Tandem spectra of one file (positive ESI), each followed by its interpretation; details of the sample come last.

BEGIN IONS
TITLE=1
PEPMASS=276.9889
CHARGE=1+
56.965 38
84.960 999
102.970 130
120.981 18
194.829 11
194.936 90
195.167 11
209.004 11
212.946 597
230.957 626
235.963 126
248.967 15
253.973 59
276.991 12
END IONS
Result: Likely inorganic or metal-containing ion. (p = 0.80). RT = 1436 s

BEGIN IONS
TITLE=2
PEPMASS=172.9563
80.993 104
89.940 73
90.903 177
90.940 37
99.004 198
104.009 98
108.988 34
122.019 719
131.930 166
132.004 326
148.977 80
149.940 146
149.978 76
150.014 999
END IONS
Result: Likely inorganic or metal-containing ion. This scan alone may not settle the call. (p = 0.78). RT = 1384 s

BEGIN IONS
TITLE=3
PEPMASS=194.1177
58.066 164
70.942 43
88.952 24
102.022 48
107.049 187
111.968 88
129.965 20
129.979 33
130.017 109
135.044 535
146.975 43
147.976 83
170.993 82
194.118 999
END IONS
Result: C11H16NO2+; most likely C11H15NO2 as [M+H]+. No structure assigned. This scan alone may not settle the call. (p = 0.88). RT = 1372 s.
Peak formulas, by exact mass: m/z 58.066 C3H8N+ | m/z 107.049 C7H7O+ (loss of C4H9NO) | m/z 135.044 C8H7O2+ (loss of C3H9N) | m/z 194.118 precursor

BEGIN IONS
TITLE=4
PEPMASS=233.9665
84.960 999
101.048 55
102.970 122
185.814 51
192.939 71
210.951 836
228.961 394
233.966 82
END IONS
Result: Likely inorganic or metal-containing ion. (p = 0.80). RT = 1445 s

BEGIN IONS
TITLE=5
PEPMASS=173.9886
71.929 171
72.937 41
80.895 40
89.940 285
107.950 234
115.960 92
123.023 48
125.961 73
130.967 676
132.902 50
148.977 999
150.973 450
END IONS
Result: Likely inorganic or metal-containing ion. (p = 0.80). RT = 1383 s

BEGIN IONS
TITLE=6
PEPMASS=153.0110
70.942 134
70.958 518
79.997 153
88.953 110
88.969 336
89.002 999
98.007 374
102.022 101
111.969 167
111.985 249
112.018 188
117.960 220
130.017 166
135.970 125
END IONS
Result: Likely inorganic or metal-containing ion. This scan alone may not settle the call. (p = 0.78). RT = 1390 s

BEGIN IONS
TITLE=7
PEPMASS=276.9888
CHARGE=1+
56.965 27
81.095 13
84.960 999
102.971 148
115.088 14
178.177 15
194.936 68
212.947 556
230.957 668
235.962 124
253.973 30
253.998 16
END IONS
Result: Likely inorganic or metal-containing ion. (p = 0.80). RT = 1377 s

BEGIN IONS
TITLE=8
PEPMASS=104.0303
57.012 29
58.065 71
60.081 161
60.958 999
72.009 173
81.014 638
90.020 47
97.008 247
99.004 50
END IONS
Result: Formula: undetermined. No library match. RT = 1384 s

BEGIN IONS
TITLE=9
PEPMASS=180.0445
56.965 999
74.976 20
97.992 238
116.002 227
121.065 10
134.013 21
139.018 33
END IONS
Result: Reads as calcium adduct ion (CaC6H10N3O+). (p = 0.90). RT = 1437 s

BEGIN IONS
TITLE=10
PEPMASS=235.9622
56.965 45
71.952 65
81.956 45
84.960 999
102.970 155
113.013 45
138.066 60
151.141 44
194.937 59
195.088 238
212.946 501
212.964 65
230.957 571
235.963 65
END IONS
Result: Likely inorganic or metal-containing ion. (p = 0.80). RT = 1440 s

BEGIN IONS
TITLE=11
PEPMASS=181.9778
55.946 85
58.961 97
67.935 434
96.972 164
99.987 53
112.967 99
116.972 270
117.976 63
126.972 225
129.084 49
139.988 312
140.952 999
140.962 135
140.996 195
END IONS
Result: Likely inorganic or metal-containing ion. (p = 0.80). RT = 1372 s

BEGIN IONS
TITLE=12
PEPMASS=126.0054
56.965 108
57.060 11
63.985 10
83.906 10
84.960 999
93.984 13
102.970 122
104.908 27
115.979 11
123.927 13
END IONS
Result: Likely inorganic or metal-containing ion. (p = 0.80). RT = 1385 s

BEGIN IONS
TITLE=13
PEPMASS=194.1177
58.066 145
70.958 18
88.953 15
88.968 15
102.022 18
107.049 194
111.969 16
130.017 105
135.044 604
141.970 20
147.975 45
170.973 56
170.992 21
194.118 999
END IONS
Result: C11H16NO2+; most likely C11H15NO2 as [M+H]+. No structure assigned. This scan alone may not settle the call. (p = 0.86). RT = 1447 s.
Peak formulas, by exact mass: m/z 58.066 C3H8N+ | m/z 107.049 C7H7O+ (loss of C4H9NO) | m/z 135.044 C8H7O2+ (loss of C3H9N) | m/z 194.118 precursor

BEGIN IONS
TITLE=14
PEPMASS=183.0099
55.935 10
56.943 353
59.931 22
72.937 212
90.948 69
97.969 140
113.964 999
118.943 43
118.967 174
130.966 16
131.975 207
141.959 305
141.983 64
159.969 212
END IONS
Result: Likely inorganic or metal-containing ion. (p = 0.80). RT = 1375 s

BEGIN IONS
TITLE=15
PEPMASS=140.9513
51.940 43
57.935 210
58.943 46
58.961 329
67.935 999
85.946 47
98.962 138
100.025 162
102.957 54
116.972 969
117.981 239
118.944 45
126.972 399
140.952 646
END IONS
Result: Likely inorganic or metal-containing ion. (p = 0.80). RT = 1372 s

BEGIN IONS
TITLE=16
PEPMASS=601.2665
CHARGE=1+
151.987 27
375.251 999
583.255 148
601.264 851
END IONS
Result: Likely the lipid SQMG 18:3 (C27H46O11S, [M+Na]+). This scan alone may not settle the call. (p = 0.71). RT = 1408 s.
Peak formulas, by exact mass: m/z 375.251 C21H36NaO4+ | m/z 583.255 C27H44NaO10S+ (loss of H2O) | m/z 601.264 precursor

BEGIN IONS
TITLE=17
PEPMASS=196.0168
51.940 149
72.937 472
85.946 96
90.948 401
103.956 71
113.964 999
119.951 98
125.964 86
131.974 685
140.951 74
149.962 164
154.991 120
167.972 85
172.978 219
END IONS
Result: Likely inorganic or metal-containing ion. (p = 0.80). RT = 1381 s

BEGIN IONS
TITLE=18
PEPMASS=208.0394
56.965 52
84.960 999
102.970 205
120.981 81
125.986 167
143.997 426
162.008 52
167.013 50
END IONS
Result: Reads as calcium adduct ion (CaC7H10N3O2+). (p = 0.80). RT = 1383 s

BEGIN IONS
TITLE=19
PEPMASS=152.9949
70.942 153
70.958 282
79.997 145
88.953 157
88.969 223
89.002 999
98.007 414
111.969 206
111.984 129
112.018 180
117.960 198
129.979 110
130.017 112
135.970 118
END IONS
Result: Likely inorganic or metal-containing ion. This scan alone may not settle the call. (p = 0.78). RT = 1384 s

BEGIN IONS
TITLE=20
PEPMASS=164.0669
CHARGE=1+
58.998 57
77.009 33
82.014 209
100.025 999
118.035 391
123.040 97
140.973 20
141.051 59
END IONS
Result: Reads as magnesium adduct ion (MgC6H10N3O+). (p = 0.56). RT = 1425 s

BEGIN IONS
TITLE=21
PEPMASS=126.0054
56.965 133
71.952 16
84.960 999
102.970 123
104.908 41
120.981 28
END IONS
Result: Likely inorganic or metal-containing ion. (p = 0.80). RT = 1439 s

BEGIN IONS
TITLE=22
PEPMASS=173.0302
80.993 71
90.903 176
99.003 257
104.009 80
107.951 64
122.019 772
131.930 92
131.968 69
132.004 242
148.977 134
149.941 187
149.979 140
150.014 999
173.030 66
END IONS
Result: Likely inorganic or metal-containing ion. This scan alone may not settle the call. (p = 0.78). RT = 1385 s

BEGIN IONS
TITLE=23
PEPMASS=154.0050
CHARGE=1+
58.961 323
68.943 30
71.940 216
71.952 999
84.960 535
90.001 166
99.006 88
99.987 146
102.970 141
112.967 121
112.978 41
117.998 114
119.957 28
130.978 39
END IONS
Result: Likely inorganic or metal-containing ion. (p = 0.80). RT = 1443 s

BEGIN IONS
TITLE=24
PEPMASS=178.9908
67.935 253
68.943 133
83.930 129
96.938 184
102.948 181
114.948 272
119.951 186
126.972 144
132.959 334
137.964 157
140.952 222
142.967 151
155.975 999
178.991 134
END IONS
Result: Likely inorganic or metal-containing ion. (p = 0.80). RT = 1373 s

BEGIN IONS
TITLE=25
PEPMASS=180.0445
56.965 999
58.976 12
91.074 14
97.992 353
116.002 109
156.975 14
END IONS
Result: Reads as calcium adduct ion (CaC6H10N3O+). (p = 0.90). RT = 1372 s

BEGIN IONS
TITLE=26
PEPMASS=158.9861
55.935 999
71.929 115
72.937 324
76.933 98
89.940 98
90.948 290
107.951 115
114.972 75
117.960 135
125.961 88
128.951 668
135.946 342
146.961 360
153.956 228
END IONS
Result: Likely inorganic or metal-containing ion. (p = 0.80). RT = 1387 s

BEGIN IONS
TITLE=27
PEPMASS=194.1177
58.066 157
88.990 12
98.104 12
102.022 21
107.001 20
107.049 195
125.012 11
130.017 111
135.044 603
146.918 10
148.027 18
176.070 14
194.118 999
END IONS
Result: [M]+ of C11H16NO2; a weak lead is (4-carboxyphenyl)methyl-trimethylazanium, C[N+](C)(C)Cc1ccc(C(=O)O)cc1 or something close to it. (p = 0.52). RT = 1421 s.
Peak formulas, by exact mass: m/z 58.066 C3H8N+ | m/z 107.049 C7H7O+ (loss of C4H9NO) | m/z 135.044 C8H7O2+ (loss of C3H9N) | m/z 194.118 precursor
Chance of each structure for C11H16NO2 [M]+: (4-carboxyphenyl)methyl-trimethylazanium, C[N+](C)(C)Cc1ccc(C(=O)O)cc1 0.34 | (3-carboxyphenyl)methyl-trimethylazanium, C[N+](C)(C)Cc1cccc(C(=O)O)c1 0.06 | not listed 0.60

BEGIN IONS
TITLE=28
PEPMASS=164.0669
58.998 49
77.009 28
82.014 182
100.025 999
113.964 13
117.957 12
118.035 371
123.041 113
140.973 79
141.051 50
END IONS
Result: Reads as magnesium adduct ion (MgC6H10N3O+). (p = 0.56). RT = 1374 s

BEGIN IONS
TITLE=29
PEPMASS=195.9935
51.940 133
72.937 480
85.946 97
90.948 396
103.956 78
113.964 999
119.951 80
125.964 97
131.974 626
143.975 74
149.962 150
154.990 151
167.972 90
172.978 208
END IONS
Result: Likely inorganic or metal-containing ion. (p = 0.80). RT = 1378 s

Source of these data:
Sample origin: Camellia sinensis
Mass spectrometer: Thermo Q-Exactive Focus
Study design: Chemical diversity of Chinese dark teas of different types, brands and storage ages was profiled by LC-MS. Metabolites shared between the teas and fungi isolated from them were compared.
Material: dark tea leaves
Treatment: Hezhou rice pudding tea
Factory: Guangxi Hezhou Tianzhou Tea Industry Co. Ltd
Time: 1 years storage
Dataset: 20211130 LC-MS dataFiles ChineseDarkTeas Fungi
